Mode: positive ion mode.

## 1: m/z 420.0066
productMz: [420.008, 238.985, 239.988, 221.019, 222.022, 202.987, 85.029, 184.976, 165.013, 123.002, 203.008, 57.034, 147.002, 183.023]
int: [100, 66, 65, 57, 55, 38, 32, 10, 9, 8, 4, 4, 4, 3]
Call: [M+Na]+ of C12H19Cl3O8; a weak lead is Sucralose, OCC1OC(OC2(CCl)OC(CCl)C(O)C2O)C(O)C(O)C1Cl or something close to it. The selected precursor is its M+1 isotope peak. RT 12.0 min.

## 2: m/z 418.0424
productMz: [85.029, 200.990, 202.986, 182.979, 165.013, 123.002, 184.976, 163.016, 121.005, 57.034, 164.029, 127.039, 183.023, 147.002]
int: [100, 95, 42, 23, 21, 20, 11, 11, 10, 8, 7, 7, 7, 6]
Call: Fragments with one fitting formula: 127.039 C6H7O3+, 85.029 C4H5O2+, 57.034 C3H5O+. Formula: undetermined. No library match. RT 11.9 min.

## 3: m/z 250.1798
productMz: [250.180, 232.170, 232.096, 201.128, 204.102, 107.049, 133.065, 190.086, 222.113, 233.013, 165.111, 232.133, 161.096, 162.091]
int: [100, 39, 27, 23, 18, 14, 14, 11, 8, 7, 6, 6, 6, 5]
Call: [M+H]+ of C15H23NO2; best candidate, uncertain: N,O-Didesvenlafaxine, CNCC(c1ccc(O)cc1)C1(O)CCCCC1. RT 12.2 min.

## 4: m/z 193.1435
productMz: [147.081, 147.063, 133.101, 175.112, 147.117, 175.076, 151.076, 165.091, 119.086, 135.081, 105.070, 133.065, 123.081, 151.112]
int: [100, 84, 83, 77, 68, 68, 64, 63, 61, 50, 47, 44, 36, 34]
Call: Composition C9H21O4+; not identified further. This scan alone may not settle the call. RT 12.2 min.

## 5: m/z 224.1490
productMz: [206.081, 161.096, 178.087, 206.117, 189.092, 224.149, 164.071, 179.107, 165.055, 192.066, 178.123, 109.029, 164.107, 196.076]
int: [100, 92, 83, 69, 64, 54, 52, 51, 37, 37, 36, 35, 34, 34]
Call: Best ion formula, uncertain: C9H22NO5+. Another ion of the same compound would help confirm this. RT 12.1 min.

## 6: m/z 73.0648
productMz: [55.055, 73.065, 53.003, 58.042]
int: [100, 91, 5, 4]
annotation: ["C4H7+ loss of H2O", "C4H9O+ precursor", null, null]
Call: C4H9O+; most likely C4H8O as [M+H]+. No structure assigned. Likely class: Organooxygen compounds. RT 12.0 min.
Candidates for C4H8O [M+H]+, with the chance of each: Butanone, CCC(C)=O 47% | 2-methylpropanal, CC(C)C=O 11% | something else 42%

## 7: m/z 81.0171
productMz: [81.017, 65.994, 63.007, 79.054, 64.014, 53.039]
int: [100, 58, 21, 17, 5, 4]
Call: Losses from the precursor: H2O to 63.007. Formula: undetermined. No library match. RT 12.1 min.

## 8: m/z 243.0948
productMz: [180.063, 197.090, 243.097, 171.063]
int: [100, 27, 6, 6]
annotation: ["C7H9F3NO+ loss of CH5NO2", "C7H12F3N2O+ loss of CH2O2", "C8H14F3N2O3+ precursor", "C6H10F3O2+ loss of C2H4N2O"]
Call: [M+H]+ of C8H13F3N2O3; best candidate, uncertain: N(6)-trifluoroacetyl-lysine, NC(CCCCNC(=O)C(F)(F)F)C(=O)O. RT 12.1 min.
Candidates for C8H13F3N2O3 [M+H]+, with the chance of each: N(6)-trifluoroacetyl-lysine, NC(CCCCNC(=O)C(F)(F)F)C(=O)O 63% | something else 37%

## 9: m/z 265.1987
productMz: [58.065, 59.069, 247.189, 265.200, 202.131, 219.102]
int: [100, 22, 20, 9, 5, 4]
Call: Losses from the precursor: H2O to 247.189. Fragments with one fitting formula: 58.065 C3H8N+. Formula: undetermined. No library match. RT 12.2 min.

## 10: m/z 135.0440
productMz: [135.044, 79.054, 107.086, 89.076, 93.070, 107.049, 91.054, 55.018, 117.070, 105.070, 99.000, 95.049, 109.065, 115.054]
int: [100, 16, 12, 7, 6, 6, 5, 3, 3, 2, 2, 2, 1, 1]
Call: Composition C8H7O2+; not identified further. RT 12.0 min.

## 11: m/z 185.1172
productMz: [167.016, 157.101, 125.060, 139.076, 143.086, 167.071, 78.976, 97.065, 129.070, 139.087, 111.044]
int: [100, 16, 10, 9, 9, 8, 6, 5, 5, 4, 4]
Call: Fragments with one fitting formula: 125.060 C7H9O2+, 97.065 C6H9O+. Formula: undetermined. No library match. RT 12.0 min.

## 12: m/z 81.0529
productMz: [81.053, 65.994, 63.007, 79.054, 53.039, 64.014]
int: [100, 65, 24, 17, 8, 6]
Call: Best ion formula, uncertain: C5H6N+. The selected precursor is its M+1 isotope peak. RT 12.0 min.

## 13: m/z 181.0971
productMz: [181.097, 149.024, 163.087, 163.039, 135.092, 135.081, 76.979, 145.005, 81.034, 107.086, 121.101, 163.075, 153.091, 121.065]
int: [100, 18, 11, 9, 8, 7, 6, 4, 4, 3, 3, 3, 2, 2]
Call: Best ion formula, uncertain: C9H13N2O2+. RT 12.1 min.

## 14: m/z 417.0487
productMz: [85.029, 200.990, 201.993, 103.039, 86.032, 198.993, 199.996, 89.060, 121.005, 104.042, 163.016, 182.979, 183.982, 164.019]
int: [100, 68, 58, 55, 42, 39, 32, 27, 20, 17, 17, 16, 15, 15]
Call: Fragments with one fitting formula: 103.039 C4H7O3+, 89.060 C4H9O2+, 85.029 C4H5O2+. Formula: undetermined. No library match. RT 12.0 min.

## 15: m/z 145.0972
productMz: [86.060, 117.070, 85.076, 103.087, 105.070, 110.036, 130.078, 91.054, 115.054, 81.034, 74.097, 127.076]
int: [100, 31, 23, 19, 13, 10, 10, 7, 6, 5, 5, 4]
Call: Losses from the precursor: C2H2O to 103.087, C2H4O2 to 85.076. Fragments with one fitting formula: 103.087 C4H11N2O+, 86.060 C4H8NO+, 85.076 C4H9N2+. Formula: undetermined. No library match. RT 12.1 min.

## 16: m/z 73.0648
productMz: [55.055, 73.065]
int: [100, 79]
annotation: ["C4H7+ loss of H2O", "C4H9O+ precursor"]
Call: C4H9O+; most likely C4H8O as [M+H]+. No structure assigned. Likely class: Organooxygen compounds. RT 12.2 min.
Candidates for C4H8O [M+H]+, with the chance of each: Butanone, CCC(C)=O 47% | 2-methylpropanal, CC(C)C=O 11% | something else 42%

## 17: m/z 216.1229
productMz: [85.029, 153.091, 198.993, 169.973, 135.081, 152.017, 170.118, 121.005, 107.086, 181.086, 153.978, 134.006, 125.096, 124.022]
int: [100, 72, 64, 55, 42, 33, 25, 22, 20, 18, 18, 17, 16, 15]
annotation: ["C4H5O2+", "C9H13O2+ loss of CH5NO2", null, null, "C9H11O+ loss of CH7NO3", null, "C9H16NO2+ loss of CH2O2", null, "C8H11+", "C10H13O3+ loss of H2O + NH3", null, null, "C8H13O+ loss of C2H5NO3", null]
Call: Best ion formula, uncertain: C10H18NO4+. RT 11.9 min.

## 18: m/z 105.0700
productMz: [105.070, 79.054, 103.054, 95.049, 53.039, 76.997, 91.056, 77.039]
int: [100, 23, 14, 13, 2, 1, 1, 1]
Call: Composition C8H9+; not identified further. RT 12.0 min.

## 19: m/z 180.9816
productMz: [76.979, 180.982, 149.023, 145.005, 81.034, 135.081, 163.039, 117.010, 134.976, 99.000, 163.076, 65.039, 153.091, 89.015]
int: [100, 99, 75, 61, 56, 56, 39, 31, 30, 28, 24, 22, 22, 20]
annotation: ["C2H2ClO+", "C6H7Cl2O2+ precursor", null, "C6H6ClO2+ loss of HCl", "C5H5O+ loss of CH2Cl2O", null, null, "C5H6ClO+ loss of CHClO", "C5H5Cl2+ loss of CH2O2", "C5H4Cl+ loss of CH3ClO2", null, "C5H5+", null, "C4H6Cl+ loss of C2HClO2"]
Call: Best ion formula, uncertain: C6H7Cl2O2+. RT 12.0 min.
Candidates for C6H6Cl2O2 [M+H]+, with the chance of each: 1,6-dichlorohex-3-ene-2,5-dione, O=C(C=CC(=O)CCl)CCl 36% | 4-chlorobut-2-ynyl 2-chloroacetate, O=C(CCl)OCC#CCCl 4% | 4-(chloromethyl)-3-(chloromethylidene)oxolan-2-one, O=C1OCC(CCl)C1=CCl 3% | something else 57%

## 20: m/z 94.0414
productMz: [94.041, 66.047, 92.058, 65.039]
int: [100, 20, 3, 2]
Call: Losses from the precursor: CO to 66.047. Fragments with one fitting formula: 65.039 C5H5+. Formula: undetermined. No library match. RT 12.2 min.

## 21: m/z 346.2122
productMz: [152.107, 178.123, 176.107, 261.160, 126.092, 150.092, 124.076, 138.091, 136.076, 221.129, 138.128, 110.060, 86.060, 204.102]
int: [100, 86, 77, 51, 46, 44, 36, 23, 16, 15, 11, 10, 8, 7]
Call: Candidate ion formulas, none certain: C19H28N3O3+ (score 0.71, explains 98%). The first would be C19H27N3O3 as [M+H]+. Under C19H28N3O3+: main product ions: 261.160 C15H21N2O2+, 221.129 C12H17N2O2+, 204.102 C12H14NO2+, 178.123 C11H16NO+, 176.107 C11H14NO+, 152.107 C9H14NO+, 150.092 C9H12NO+, 138.128 C9H16N+, 138.091 C8H12NO+, 136.076 C8H10NO+, 126.092 C7H12NO+, 124.076 C7H10NO+, 110.060 C6H8NO+, 86.060 C4H8NO+. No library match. RT 11.9 min.

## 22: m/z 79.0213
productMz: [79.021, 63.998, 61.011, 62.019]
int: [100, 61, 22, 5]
annotation: ["C2H7OS+ precursor", null, "C2H5S+ loss of H2O", null]
Call: C2H6OS, seen as [M+H]+; assigned to Dimethyl sulfoxide, C[S+](C)[O-]. RT 12.1 min.
Candidates for C2H6OS [M+H]+, with the chance of each: Dimethyl sulfoxide, C[S+](C)[O-] 90% | something else 10%

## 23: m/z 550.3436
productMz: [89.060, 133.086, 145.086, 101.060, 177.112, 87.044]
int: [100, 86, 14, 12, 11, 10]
annotation: ["C4H9O2+", "C6H13O3+", "C7H13O3+", "C5H9O2+", "C8H17O4+", "C4H7O2+"]
Call: [M+NH4]+ of C23H48O13; a weak lead is OCCOCCOCCOCC(COCCOCCO)(COCCOCCO)COCCOCCO or something close to it. RT 12.2 min.

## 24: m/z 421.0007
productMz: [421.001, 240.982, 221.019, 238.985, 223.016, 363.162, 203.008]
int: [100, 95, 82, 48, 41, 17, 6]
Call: [M+Na]+ of C12H19Cl3O8; a weak lead is Sucralose, OCC1OC(OC2(CCl)OC(CCl)C(O)C2O)C(O)C(O)C1Cl or something close to it. The selected precursor is its M+2 isotope peak. RT 12.0 min.

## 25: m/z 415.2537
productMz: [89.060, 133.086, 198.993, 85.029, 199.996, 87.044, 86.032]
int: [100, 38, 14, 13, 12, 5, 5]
annotation: ["C4H9O2+", "C6H13O3+", null, "C4H5O2+", null, "C4H7O2+", null]
Call: [M+H]+ of C18H38O10; best candidate, uncertain: Nonaethylene glycol, OCCOCCOCCOCCOCCOCCOCCOCCOCCO. Likely class: Organooxygen compounds. RT 12.0 min.
Candidates for C18H38O10 [M+H]+, with the chance of each: Nonaethylene glycol, OCCOCCOCCOCCOCCOCCOCCOCCOCCO 61% | something else 39%

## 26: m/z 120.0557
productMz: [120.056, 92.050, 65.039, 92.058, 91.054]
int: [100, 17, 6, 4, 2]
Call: Composition C6H6N3+; not identified further. RT 12.1 min.

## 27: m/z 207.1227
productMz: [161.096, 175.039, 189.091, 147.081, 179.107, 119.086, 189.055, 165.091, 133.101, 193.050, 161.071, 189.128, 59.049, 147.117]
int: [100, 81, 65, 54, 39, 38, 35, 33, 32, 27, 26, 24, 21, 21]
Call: Best ion formula, uncertain: C9H19O5+. Another ion of the same compound would help confirm this. RT 12.1 min.

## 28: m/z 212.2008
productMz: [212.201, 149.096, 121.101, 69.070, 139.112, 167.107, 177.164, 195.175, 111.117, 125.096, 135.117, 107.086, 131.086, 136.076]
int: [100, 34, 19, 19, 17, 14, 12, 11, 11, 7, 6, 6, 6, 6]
annotation: ["C13H26NO+ precursor", null, null, "C5H9+", "C9H15O+ loss of C4H11N", null, "C13H21+ loss of H2O + NH3", "C13H23O+ loss of NH3", "C8H15+", "C8H13O+ loss of C5H13N", "C10H15+ loss of C3H11NO", "C8H11+", null, null]
Call: Best ion formula, uncertain: C13H26NO+. This spectrum alone may not be enough to confirm it. RT 12.3 min.

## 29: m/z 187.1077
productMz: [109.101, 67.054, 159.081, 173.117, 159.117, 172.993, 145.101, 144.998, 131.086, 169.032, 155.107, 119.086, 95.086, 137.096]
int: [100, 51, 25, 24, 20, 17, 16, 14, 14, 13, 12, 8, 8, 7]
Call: Fragments with one fitting formula: 137.096 C9H13O+, 119.086 C9H11+, 109.101 C8H13+, 95.086 C7H11+, 67.054 C5H7+. Formula: undetermined. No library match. RT 12.1 min.

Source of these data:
Acquired on: Q Exactive HF
Study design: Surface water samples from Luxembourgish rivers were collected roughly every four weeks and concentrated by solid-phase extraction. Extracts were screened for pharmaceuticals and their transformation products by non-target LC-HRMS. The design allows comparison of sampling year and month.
This injection: material: river surface water; method: LC-HRMS Q Exactive HF, positive mode; extract: solid-phase extraction (HLB disk), acetonitrile/water 10:90; setting: river, Luxembourg monitoring
Study: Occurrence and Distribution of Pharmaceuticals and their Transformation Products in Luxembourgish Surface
